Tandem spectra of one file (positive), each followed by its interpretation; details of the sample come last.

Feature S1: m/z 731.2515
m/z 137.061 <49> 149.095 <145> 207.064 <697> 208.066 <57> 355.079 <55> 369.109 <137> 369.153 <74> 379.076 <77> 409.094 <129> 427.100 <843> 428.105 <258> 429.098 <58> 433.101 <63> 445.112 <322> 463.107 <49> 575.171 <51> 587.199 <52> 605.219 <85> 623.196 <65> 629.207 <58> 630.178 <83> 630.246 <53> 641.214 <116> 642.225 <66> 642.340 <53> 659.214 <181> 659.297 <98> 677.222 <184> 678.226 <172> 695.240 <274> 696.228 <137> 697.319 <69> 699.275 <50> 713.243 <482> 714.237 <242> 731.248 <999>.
Mass differences fit H2O to 713.243, 3 H2O to 677.222. Ion formula probably C36H43O16+. Elutes at 8.0 min.

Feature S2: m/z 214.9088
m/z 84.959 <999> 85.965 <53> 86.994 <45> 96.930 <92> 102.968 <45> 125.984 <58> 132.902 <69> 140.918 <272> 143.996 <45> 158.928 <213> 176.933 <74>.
Likely inorganic or metal-containing ion. Elutes at 0.7 min.

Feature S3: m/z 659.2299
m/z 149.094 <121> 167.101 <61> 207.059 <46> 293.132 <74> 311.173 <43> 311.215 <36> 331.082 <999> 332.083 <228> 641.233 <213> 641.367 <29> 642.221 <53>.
Likely formula C33H38O14 ([M+H]+, ion C33H39O14+). Elutes at 9.2 min.

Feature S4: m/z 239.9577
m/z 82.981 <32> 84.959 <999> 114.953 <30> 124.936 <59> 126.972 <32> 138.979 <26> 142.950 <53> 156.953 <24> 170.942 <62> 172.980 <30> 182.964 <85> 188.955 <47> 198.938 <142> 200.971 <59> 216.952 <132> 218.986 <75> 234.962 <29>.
Likely inorganic or metal-containing ion. Elutes at 0.7 min.

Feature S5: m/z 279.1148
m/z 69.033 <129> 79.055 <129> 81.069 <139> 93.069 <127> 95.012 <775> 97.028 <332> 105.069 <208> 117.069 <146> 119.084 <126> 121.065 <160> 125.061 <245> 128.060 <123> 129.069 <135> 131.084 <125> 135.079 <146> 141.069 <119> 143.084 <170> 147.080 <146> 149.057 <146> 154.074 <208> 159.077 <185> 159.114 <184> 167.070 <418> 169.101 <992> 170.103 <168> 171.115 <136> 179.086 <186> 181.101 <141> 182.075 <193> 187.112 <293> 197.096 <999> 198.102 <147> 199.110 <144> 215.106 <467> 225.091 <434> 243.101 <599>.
Probably not a sample metabolite as such: calcium adduct ion, CaC13H21NO3+. Elutes at 7.7 min.

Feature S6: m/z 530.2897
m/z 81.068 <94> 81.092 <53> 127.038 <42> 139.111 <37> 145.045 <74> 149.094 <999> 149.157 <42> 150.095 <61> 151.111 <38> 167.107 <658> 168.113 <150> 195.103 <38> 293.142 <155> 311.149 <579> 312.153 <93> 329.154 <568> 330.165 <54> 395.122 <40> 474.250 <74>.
Tentatively Cuniloside, CC(C)(O)C1CC=C(C(=O)OCC2OC(OC(=O)C3=CCC(C(C)(C)O)CC3)C(O)C(O)C2O)CC1 or a related isomer (C26H40O10, [M+NH4]+). A better scan would help confirm this. Elutes at 8.3 min.
Chance of each structure for C26H40O10 [M+NH4]+: Cuniloside, CC(C)(O)C1CC=C(C(=O)OCC2OC(OC(=O)C3=CCC(C(C)(C)O)CC3)C(O)C(O)C2O)CC1 0.27; C=CC(C)(O)CCC=C(C)C(=O)OC1OC(COC(=O)C2=CCC(C(C)(C)O)CC2)C(O)C(O)C1O 0.04; other 0.69

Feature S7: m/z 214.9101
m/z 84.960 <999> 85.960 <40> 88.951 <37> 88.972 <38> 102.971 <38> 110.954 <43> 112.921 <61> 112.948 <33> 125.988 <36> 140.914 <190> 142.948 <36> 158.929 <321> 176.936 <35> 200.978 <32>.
Likely inorganic or metal-containing ion. Elutes at 0.7 min.

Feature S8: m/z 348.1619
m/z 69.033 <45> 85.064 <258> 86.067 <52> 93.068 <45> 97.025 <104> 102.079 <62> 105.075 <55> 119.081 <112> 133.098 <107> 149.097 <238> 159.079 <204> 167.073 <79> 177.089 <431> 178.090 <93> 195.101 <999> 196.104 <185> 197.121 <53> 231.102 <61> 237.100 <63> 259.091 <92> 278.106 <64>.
Likely formula C15H22O8 ([M+NH4]+, ion C15H26NO8+). A better scan would help confirm this. Elutes at 3.9 min.

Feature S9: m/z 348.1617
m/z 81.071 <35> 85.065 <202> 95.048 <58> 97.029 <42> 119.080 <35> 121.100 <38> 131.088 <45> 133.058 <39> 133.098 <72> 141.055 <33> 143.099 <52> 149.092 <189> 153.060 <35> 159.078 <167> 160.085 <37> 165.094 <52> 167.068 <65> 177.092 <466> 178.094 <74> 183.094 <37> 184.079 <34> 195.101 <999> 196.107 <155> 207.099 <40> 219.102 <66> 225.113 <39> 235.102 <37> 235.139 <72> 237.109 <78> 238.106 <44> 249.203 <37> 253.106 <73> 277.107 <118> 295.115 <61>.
Likely formula C15H22O8 ([M+NH4]+, ion C15H26NO8+). A better scan would help confirm this. Elutes at 4.0 min.

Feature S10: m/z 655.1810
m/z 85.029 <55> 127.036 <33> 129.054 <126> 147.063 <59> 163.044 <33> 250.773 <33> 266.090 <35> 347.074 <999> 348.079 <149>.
Ion formula probably C29H35O17+. A better scan would help confirm this. Elutes at 6.3 min.

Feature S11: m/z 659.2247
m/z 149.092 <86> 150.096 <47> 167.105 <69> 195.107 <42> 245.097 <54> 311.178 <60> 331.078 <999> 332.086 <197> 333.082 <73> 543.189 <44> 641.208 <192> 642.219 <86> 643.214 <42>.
Likely formula C33H38O14 ([M+H]+, ion C33H39O14+). A better scan would help confirm this. Elutes at 9.2 min.

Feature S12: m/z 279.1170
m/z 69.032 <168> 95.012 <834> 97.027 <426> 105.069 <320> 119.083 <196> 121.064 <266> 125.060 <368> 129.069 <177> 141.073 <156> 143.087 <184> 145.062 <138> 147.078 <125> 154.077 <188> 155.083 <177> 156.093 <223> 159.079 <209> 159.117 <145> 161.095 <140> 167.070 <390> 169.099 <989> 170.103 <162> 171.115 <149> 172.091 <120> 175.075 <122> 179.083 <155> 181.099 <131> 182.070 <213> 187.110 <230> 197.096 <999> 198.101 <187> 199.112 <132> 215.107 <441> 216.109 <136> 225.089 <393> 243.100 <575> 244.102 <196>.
Probably not a sample metabolite as such: calcium adduct ion, CaC13H21NO3+. Elutes at 7.7 min.

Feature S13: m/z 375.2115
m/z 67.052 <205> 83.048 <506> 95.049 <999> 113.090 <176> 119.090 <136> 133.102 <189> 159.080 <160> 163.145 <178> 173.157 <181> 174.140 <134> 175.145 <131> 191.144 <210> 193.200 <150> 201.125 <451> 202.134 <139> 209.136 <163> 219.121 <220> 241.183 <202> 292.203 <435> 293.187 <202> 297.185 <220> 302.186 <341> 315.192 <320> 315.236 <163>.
Mass differences fit C2H4O2 to 315.192. Tentatively Forskolin, C=CC1(C)CC(=O)C2(O)C(C)(O1)C(OC(C)=O)C(O)C1C(C)(C)CCC(O)C12C or a related isomer (C22H34O7, [M+H-2H2O]+). Likely class: Prenol lipids. A better scan would help confirm this. Elutes at 13.2 min.
Chance of each structure: Forskolin, C=CC1(C)CC(=O)C2(O)C(C)(O1)C(OC(C)=O)C(O)C1C(C)(C)CCC(O)C12C as [M+H-2H2O]+ 0.31; C=CC1(C)CC(=O)C2(O)C(C)(O1)C(OC(C)=O)C=C1C(C)(C)CCC(O)C12C as [M+H-H2O]+ 0.11; Isoforskolin, C=CC1(C)CC(=O)C2(O)C(C)(O1)C(O)C(OC(C)=O)C1C(C)(C)CCC(O)C12C as [M+H-2H2O]+ 0.09; other 0.49

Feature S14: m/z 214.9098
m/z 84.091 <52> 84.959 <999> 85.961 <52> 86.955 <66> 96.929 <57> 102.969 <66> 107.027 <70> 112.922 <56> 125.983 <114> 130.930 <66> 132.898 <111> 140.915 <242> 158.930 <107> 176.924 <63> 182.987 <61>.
Likely inorganic or metal-containing ion. Elutes at 0.6 min.

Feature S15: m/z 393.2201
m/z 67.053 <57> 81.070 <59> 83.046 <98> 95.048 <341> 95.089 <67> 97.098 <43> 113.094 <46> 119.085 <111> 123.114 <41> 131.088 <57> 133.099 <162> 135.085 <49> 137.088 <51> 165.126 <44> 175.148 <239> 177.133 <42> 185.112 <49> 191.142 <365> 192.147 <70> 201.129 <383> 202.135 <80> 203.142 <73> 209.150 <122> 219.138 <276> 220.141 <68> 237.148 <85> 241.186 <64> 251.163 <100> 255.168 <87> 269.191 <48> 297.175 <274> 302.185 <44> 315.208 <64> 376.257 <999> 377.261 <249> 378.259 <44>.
Ion formula probably C29H29O+. May be an in-source fragment. Some main peaks are unassigned, so the spectrum may be mixed. Elutes at 13.2 min.

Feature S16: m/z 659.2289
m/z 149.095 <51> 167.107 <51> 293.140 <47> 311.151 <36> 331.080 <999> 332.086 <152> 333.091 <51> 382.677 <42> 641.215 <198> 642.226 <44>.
Mass differences fit H2O to 641.215. Likely formula C33H38O14 ([M+H]+, ion C33H39O14+). Elutes at 9.2 min.

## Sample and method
Species: Eremophila recurva
Instrument: micrOTOF-Q II
Preparation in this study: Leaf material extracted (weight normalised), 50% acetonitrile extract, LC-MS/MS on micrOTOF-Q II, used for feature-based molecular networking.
Sample metadata: setting: eremean; material: leaf extract; phylogenetic clade: h10
Study: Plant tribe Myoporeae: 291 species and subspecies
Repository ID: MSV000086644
